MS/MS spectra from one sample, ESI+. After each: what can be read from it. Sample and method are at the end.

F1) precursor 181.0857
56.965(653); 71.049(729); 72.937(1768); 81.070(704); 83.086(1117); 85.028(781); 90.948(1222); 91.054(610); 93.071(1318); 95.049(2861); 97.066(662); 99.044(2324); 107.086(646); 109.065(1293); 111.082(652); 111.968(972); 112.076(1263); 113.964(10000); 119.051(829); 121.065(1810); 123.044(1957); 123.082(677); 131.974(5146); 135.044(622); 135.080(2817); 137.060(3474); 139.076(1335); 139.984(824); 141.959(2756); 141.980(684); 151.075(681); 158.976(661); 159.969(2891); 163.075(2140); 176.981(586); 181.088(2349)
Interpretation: Best ion formula, uncertain: C10H13O3+. tR 0.6 min.

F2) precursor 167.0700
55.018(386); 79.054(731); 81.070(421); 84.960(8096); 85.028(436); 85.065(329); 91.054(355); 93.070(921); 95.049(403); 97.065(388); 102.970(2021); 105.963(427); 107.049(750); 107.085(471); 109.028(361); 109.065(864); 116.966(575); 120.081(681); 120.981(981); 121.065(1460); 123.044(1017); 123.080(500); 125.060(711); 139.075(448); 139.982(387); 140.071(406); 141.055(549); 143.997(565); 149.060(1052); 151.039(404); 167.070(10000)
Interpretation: Ion formula C9H11O3+; adduct and structure open. A better scan would help confirm this. tR 0.6 min.

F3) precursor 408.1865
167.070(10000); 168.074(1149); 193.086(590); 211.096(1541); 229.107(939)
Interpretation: Tentatively COc1cc(CC(O)CO)cc(OC)c1OC1OC(CO)C(O)C(O)C1O or a related isomer (C17H26O10, [M+NH4]+). tR 0.6 min.
Chance of each structure for C17H26O10 [M+NH4]+: 0.53 COc1cc(CC(O)CO)cc(OC)c1OC1OC(CO)C(O)C(O)C1O | 0.10 Todatriol glucoside, COc1cc(CC(O)COC2OC(CO)C(O)C(O)C2O)cc(O)c1OC | 0.06 COc1cc(CC(O)COC2OC(CO)C(O)C(O)C2O)cc(OC)c1O | 0.31 not listed
Peak formulas, by exact mass: m/z 167.070 C9H11O3+ | m/z 193.086 C11H13O3+ | m/z 211.096 C11H15O4+ | m/z 229.107 C11H17O5+

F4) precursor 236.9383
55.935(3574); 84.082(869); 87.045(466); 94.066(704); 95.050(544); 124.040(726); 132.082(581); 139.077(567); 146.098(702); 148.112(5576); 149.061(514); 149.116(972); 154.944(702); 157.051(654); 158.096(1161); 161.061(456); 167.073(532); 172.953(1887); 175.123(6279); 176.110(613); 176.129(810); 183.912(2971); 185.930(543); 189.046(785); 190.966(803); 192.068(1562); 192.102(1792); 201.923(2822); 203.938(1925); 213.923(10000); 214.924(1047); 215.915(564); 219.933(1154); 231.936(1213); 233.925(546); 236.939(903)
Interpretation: Reads as inorganic or metal-containing ion. A better scan would help confirm this. tR 0.6 min.

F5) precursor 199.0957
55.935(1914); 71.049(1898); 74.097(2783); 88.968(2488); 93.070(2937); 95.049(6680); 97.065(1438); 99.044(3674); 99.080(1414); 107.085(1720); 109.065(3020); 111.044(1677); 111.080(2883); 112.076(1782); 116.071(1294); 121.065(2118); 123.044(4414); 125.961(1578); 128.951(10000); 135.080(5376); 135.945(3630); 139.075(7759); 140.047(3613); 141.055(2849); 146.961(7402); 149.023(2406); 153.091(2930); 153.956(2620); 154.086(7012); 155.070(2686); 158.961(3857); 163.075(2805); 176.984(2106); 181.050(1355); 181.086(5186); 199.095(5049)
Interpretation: C10H15O4+; most likely C10H14O4 as [M+H]+. No structure assigned. tR 0.6 min.
Chance of each structure for C10H14O4 [M+H]+: 0.18 1-(2-methyl-5-oxooxolan-2-yl)pentane-1,4-dione, CC(=O)CCC(=O)C1(C)CCC(=O)O1 | 0.06 2-(3-carboxy-2-hydroxypropyl)-3-methyl-2-cyclopentenone, CC1=C(CC(O)CC(=O)O)C(=O)CC1 | 0.04 Stagonolide d, CC1OC(=O)CCC(O)C=CC2OC12 | 0.72 not listed
Peak formulas, by exact mass: m/z 71.049 C4H7O+ | m/z 93.070 C7H9+ | m/z 95.049 C6H7O+ | m/z 97.065 C6H9O+ | m/z 99.044 C5H7O2+ | m/z 99.080 C6H11O+ | m/z 107.085 C8H11+ loss of C2H4O4 | m/z 109.065 C7H9O+ loss of C3H6O3 | m/z 111.044 C6H7O2+ loss of C4H8O2 | m/z 111.080 C7H11O+ loss of C3H4O3 | m/z 121.065 C8H9O+ loss of C2H6O3 | m/z 123.044 C7H7O2+ loss of C3H8O2 | m/z 139.075 C8H11O2+ loss of C2H4O2 | m/z 141.055 C7H9O3+ loss of C3H6O | m/z 153.091 C9H13O2+ loss of CH2O2 | m/z 155.070 C8H11O3+ loss of C2H4O | m/z 163.075 C10H11O2+ loss of 2 H2O | m/z 181.086 C10H13O3+ loss of H2O | m/z 199.095 C10H15O4+ precursor

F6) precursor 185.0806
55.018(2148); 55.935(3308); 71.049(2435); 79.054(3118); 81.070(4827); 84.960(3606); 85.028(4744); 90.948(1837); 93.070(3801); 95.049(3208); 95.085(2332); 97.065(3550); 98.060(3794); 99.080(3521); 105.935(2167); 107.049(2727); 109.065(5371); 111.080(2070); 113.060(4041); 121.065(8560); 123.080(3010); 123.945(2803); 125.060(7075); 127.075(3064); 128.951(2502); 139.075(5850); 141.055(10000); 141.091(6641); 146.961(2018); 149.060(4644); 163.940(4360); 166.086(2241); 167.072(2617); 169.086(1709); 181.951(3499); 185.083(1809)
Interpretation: C9H13O4+; most likely C9H12O4 as [M+H]+. No structure assigned. tR 0.6 min.
Peak formulas, by exact mass: m/z 55.018 C3H3O+ | m/z 71.049 C4H7O+ | m/z 79.054 C6H7+ | m/z 81.070 C6H9+ | m/z 85.028 C4H5O2+ | m/z 93.070 C7H9+ loss of C2H4O4 | m/z 95.049 C6H7O+ loss of C3H6O3 | m/z 95.085 C7H11+ loss of C2H2O4 | m/z 97.065 C6H9O+ loss of C3H4O3 | m/z 99.080 C6H11O+ loss of C3H2O3 | m/z 107.049 C7H7O+ loss of C2H6O3 | m/z 109.065 C7H9O+ loss of C2H4O3 | m/z 111.080 C7H11O+ loss of C2H2O3 | m/z 113.060 C6H9O2+ loss of C3H4O2 | m/z 121.065 C8H9O+ loss of CH2O2 + H2O | m/z 125.060 C7H9O2+ loss of C2H4O2 | m/z 127.075 C7H11O2+ loss of C2H2O2 | m/z 139.075 C8H11O2+ loss of CH2O2 | m/z 141.055 C7H9O3+ loss of C2H4O | m/z 141.091 C8H13O2+ loss of CO2 | m/z 149.060 C9H9O2+ loss of 2 H2O

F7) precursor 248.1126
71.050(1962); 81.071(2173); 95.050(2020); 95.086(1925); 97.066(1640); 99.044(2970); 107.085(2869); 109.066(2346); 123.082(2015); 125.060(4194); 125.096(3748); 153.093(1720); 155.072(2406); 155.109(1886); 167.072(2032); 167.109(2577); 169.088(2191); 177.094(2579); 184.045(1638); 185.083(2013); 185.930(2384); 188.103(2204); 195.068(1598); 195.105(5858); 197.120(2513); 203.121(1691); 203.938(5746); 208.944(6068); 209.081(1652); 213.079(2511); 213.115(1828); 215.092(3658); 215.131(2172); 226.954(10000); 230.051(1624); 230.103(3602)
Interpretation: Losses from the precursor: H2O to 230.103. Fragments with one fitting formula: 109.066 C7H9O+, 97.066 C6H9O+, 95.086 C7H11+, 95.050 C6H7O+, 81.071 C6H9+, 71.050 C4H7O+. No confident formula. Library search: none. tR 0.6 min.

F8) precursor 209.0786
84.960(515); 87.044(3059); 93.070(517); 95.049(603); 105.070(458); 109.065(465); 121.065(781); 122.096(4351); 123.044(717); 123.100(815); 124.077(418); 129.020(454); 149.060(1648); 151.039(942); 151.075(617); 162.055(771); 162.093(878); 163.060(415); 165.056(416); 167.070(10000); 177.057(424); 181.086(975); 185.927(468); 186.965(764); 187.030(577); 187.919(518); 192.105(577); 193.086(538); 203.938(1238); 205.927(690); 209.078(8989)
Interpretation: C9H14NaO4+; most likely C9H14O4 as [M+Na]+. No structure assigned. Another ion of the same compound would help confirm this. tR 0.7 min.
Peak formulas, by exact mass: m/z 87.044 C4H7O2+ | m/z 93.070 C7H9+ | m/z 95.049 C6H7O+ | m/z 105.070 C8H9+ | m/z 109.065 C7H9O+ | m/z 121.065 C8H9O+ loss of CH5NaO3 | m/z 123.044 C7H7O2+ loss of C2H7NaO2 | m/z 149.060 C9H9O2+ loss of H5NaO2 | m/z 151.075 C9H11O2+ loss of H3NaO2 | m/z 167.070 C9H11O3+ loss of H3NaO | m/z 209.078 C9H14NaO4+ precursor

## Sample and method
Species: Homo sapiens
Acquired on: Q Exactive
Study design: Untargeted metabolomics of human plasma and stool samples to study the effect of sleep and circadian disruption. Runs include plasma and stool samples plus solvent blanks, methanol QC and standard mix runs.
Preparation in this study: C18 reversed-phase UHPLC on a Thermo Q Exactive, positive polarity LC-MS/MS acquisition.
Material: feces
Method: C18 RP-UHPLC, positive mode, Q Exactive
Title: ONR HumanStudy
Tags: Sleep
